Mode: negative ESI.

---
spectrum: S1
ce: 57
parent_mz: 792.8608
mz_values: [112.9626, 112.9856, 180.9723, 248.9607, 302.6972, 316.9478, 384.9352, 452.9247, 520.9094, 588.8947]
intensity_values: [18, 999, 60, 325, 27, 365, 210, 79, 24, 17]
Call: Probably not a sample metabolite as such: salt cluster ion, C12H8O20F6Na9-. It comes off at 459 s.

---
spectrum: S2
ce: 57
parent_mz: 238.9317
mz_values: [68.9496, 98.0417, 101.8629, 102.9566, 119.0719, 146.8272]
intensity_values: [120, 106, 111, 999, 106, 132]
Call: Likely inorganic or metal-containing ion. It comes off at 460 s.

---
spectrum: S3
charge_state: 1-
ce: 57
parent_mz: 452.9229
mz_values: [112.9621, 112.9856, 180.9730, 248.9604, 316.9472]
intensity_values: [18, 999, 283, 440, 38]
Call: Likely inorganic or metal-containing ion. It comes off at 460 s.

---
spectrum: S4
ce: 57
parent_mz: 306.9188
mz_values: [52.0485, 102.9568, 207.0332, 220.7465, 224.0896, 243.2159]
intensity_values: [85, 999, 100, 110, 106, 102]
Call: Probably not a sample metabolite as such: salt cluster ion, C4H4O8ClNa4-. This scan alone may not settle the call. It comes off at 461 s.

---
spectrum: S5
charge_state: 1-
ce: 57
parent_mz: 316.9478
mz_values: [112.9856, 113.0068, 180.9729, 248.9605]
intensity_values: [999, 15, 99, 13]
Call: Probably not a sample metabolite as such: salt cluster ion, C5HO6F6Na2-. It comes off at 461 s.

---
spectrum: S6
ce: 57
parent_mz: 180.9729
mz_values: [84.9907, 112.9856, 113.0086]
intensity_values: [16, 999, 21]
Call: Likely Trifluoroacetic acid, O=C(O)C(F)(F)F (C2HF3O2, [M-H+HCOONa]-). This ion alone may not settle the call. It comes off at 462 s.
Peak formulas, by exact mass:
  112.9856 C2F3O2- (loss of CHNaO2)

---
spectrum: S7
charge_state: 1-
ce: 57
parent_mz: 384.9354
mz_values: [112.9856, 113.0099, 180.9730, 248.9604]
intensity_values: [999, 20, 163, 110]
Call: Probably not a sample metabolite as such: salt cluster ion, C6O6F9Na2-. It comes off at 462 s.

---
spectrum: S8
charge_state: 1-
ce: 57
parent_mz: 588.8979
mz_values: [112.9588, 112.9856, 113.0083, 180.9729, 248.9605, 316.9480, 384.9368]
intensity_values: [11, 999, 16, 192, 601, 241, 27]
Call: Likely inorganic or metal-containing ion. It comes off at 462 s.

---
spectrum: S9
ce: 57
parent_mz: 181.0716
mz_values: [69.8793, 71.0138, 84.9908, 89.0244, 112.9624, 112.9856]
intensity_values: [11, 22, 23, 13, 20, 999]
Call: Ion formula C6H13O6-; adduct and structure open. This ion alone may not settle the call. Much of the strong signal is not assigned to this ion. The spectrum may be mixed. It comes off at 463 s.

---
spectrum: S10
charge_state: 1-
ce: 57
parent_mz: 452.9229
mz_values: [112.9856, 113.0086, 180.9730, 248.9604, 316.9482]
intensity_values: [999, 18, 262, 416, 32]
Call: Likely inorganic or metal-containing ion. It comes off at 464 s.

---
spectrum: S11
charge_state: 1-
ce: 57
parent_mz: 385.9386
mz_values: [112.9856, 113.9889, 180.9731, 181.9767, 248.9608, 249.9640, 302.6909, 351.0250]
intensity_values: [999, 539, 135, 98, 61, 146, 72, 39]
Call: Likely inorganic or metal-containing ion. It comes off at 464 s.

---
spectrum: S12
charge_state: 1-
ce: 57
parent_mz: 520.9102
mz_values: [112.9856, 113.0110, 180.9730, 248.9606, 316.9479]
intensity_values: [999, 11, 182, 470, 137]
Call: Likely inorganic or metal-containing ion. It comes off at 465 s.

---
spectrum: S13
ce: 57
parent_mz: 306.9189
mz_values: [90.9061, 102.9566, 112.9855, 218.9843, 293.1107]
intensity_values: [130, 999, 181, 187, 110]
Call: Likely inorganic or metal-containing ion. It comes off at 465 s.

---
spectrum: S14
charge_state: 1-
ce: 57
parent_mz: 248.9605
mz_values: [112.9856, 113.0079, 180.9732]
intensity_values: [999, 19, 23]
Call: Probably not a sample metabolite as such: salt cluster ion, C4O4F6Na-. It comes off at 466 s.

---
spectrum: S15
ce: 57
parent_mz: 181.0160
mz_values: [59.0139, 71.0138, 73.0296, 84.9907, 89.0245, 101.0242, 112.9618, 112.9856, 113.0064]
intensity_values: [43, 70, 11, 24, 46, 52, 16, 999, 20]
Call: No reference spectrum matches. No formula scored well. The spectrum may be mixed. It comes off at 466 s.

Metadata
Species: Homo sapiens; Rickettsia parkeri
Mass spectrometer: Thermo Q Exactive HF hybrid Orbitrap
Sample metadata: strain: A549; material: A549 cells; time: 4 days; treatment: Rickettsia parkeri infection; genotype: Rickettsia parkeri & human
Dataset: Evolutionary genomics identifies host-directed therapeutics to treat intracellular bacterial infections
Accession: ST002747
